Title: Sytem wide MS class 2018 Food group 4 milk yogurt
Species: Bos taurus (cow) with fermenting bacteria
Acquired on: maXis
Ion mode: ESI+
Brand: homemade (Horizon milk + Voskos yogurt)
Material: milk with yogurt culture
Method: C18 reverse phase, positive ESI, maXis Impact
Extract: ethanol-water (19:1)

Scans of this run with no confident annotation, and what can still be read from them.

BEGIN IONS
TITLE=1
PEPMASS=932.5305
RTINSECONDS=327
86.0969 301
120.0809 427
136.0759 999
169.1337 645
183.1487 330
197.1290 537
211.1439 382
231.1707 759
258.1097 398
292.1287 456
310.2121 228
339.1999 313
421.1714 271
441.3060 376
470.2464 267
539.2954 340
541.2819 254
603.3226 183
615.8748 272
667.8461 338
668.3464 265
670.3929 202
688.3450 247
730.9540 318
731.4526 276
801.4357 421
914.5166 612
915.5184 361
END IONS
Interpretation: Small ions: 169.1337 C9H17N2O+, 136.0759 C8H10NO+, 120.0809 C8H10N+, 86.0969 C5H12N+. Possible markers: 136.0759 (tyrosine immonium), 120.0809 (phenylalanine immonium), 86.0969 (leucine or isoleucine immonium).

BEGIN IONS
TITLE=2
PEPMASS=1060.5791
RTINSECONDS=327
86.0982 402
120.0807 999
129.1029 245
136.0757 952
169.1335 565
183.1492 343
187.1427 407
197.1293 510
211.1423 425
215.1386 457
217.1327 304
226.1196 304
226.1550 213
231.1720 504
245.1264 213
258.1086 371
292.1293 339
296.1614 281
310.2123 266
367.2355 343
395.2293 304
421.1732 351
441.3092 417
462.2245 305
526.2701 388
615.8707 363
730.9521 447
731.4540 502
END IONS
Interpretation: Small ions: 136.0757 C8H10NO+, 129.1029 C6H13N2O+, 120.0807 C8H10N+. Possible markers: 136.0757 (tyrosine immonium), 120.0807 (phenylalanine immonium).

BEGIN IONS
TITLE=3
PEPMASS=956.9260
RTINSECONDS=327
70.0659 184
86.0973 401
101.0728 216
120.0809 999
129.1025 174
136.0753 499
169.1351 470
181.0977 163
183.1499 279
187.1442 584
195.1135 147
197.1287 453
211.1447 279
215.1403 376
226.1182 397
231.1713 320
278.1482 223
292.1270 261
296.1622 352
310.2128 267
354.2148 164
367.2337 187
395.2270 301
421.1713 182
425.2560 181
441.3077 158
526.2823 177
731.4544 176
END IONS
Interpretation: Small ions: 129.1025 C6H13N2O+, 120.0809 C8H10N+, 70.0659 C4H8N+. Possible markers: 120.0809 (phenylalanine immonium), 70.0659 (proline immonium).

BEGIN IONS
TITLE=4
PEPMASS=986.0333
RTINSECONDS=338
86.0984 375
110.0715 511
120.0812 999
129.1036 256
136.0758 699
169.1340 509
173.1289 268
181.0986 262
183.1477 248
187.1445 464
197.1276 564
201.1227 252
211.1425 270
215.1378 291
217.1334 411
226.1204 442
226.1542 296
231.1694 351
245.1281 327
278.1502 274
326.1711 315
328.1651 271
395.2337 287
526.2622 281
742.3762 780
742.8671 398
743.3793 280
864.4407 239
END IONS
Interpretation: Small ions: 169.1340 C9H17N2O+, 136.0758 C8H10NO+, 120.0812 C8H10N+. Possible markers: 136.0758 (tyrosine immonium), 120.0812 (phenylalanine immonium).

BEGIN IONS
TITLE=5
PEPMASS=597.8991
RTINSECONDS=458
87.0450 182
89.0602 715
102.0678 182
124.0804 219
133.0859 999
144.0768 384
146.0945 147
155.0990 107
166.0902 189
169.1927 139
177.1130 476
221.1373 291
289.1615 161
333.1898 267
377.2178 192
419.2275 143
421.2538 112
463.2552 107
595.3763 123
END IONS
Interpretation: Small ions: 144.0768 C5H10N3O2+, 133.0859 C6H13O3+, 89.0602 C4H9O2+. Possible markers: 133.0859 (polyethylene glycol unit), 89.0602 (polyethylene glycol unit).

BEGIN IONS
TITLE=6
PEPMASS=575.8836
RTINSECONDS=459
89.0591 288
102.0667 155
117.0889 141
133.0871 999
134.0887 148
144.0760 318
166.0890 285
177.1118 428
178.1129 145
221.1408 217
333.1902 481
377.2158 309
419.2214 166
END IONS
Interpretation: Small ions: 144.0760 C5H10N3O2+, 89.0591 C4H9O2+. Possible markers: 89.0591 (polyethylene glycol unit).

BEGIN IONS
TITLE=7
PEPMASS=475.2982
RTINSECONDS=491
147.1161 32
175.0174 22
251.0470 997 C12H12O4P+
252.0485 104
269.0554 31
303.1842 29
307.1098 999 C16H20O4P+
308.1115 183
309.1150 30
325.1160 31
363.1730 805 C20H28O4P+
363.2267 23
364.1757 222
365.1786 40
419.2392 56
END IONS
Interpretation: C28H44O4P+; most likely C28H43O4P as [M+H]+. No structure assigned. Likely class: Organic phosphoric acids and derivatives. Confidence 0.90.
Structure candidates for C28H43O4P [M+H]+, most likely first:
30% bis(2,4-ditert-butylphenyl) hydrogen phosphate, CC(C)(C)c1ccc(OP(=O)(O)Oc2ccc(C(C)(C)C)cc2C(C)(C)C)c(C(C)(C)C)c1
7% bis(2,6-ditert-butylphenyl) hydrogen phosphate, CC(C)(C)c1cccc(C(C)(C)C)c1OP(=O)(O)Oc1c(C(C)(C)C)cccc1C(C)(C)C
4% CC(C)(C)CC(C)(C)c1ccc(OP(=O)(O)Oc2ccc(C(C)(C)CC(C)(C)C)cc2)cc1
3% bis(3,5-ditert-butylphenyl) hydrogen phosphate, CC(C)(C)c1cc(OP(=O)(O)Oc2cc(C(C)(C)C)cc(C(C)(C)C)c2)cc(C(C)(C)C)c1
56% other

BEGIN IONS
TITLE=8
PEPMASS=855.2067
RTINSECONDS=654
149.0451 22 C5H9O5+
167.0546 24 C5H11O6+
223.0641 81
224.0657 24
225.0446 51
281.0482 22 C7H14NaO10+
285.0098 59 C7H9O12+
286.0123 28
287.0062 28
299.0614 128 C9H15O11+
300.0645 72
301.0602 54
355.0690 268
356.0717 163 C13H17NaO10+•
357.0685 174
358.0675 38
359.0278 105
360.0289 84 C11H13NaO12+•
361.0266 58
371.1016 80
372.1027 48 C14H21NaO10+•
373.0971 69
374.0984 20
429.0912 45
430.0884 50
431.0864 46
447.1188 30
855.2062 999 C42H40NaO18+ (precursor)
END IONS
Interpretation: Best ion formula, uncertain: C42H40NaO18+. A better scan would help confirm this. Confidence 0.78.

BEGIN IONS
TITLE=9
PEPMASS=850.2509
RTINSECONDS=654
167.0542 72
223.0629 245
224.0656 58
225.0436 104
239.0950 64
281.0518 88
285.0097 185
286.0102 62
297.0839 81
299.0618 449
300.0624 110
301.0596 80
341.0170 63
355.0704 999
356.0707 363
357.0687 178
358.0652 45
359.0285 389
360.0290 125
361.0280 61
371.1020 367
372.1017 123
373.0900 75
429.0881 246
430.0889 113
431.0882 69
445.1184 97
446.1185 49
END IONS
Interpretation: Reads as siloxane background ion. Confidence 0.95.

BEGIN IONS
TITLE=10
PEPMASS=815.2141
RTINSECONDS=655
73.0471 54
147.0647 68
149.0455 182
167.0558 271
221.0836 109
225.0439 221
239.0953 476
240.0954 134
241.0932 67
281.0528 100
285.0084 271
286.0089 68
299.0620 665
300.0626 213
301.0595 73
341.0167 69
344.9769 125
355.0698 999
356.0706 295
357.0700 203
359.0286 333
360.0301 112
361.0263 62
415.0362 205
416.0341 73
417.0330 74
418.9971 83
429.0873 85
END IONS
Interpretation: Reads as siloxane background ion. Confidence 0.95.

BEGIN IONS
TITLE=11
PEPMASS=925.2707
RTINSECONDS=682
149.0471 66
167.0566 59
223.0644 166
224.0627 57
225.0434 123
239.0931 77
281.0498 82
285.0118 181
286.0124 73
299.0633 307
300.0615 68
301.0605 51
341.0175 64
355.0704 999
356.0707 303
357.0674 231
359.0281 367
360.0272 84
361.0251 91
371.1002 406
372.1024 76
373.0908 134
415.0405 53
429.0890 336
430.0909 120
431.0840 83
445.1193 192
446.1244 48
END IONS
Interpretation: Reads as siloxane background ion. Confidence 0.95.

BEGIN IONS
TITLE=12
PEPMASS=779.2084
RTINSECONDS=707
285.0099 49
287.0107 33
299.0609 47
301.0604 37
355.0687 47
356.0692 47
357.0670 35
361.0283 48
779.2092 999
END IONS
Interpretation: Reads as siloxane background ion. Confidence 0.95.

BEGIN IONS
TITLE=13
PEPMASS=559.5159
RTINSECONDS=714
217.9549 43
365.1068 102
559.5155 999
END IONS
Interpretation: Ion formula C34H68N2NaO2+; adduct and structure open. Another ion of the same compound would help confirm this.

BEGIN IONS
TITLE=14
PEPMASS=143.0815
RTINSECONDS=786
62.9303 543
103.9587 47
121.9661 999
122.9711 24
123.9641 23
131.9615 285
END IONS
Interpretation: Best ion formula, uncertain: C6H11N2O2+. Some main peaks are unassigned, so the spectrum may be mixed.
